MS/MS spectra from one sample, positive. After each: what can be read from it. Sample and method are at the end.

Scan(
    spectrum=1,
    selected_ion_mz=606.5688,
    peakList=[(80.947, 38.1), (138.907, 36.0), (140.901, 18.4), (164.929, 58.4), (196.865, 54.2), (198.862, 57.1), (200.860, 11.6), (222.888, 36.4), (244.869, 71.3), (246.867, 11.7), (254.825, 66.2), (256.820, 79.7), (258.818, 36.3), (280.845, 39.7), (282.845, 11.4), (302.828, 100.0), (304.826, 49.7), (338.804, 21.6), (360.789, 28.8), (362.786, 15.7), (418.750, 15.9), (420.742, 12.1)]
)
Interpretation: Reads as inorganic or metal-containing ion. RT 0.3 min.

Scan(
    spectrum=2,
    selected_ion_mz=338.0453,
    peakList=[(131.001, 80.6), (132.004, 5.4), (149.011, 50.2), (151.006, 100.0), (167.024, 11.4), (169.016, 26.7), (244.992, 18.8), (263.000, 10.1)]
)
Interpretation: Ranked ion formulas (unconfirmed): C16H13NNaO4S+ (score 0.13, explains 100%). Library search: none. RT 4.4 min.

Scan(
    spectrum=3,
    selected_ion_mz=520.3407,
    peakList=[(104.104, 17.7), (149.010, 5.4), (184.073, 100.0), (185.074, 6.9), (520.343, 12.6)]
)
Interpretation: Ion C26H51NO7P+, likely [M+H]+ of C26H50NO7P; structure open. RT 6.3 min.
Peaks:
- 520.343 C26H51NO7P+ precursor
- 184.073 C5H15NO4P+

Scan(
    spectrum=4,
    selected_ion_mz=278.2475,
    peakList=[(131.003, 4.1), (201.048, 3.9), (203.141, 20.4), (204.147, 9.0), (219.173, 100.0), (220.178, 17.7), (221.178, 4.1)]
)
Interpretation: Ion formula probably C18H32NO+. RT 4.6 min.
Peaks:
- 219.173 C15H23O+ loss of C3H9N

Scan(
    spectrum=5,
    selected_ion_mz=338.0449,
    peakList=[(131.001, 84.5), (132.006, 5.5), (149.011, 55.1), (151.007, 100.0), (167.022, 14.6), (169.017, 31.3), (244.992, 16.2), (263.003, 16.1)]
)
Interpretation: Ranked ion formulas (unconfirmed): C15H14Cl2N3O2+ (score 0.36, explains 95%). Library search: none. RT 4.8 min.

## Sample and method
Organism: Mus musculus
MS platform: maXis
Study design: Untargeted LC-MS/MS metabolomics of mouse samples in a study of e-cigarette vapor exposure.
Sample: extract: methanol; method: C18 reversed-phase UHPLC, positive mode, maXis Impact
Study: SEED - - E-cig
Tags: E-cig vapor, mouse, untargeted, metabolome
Accession: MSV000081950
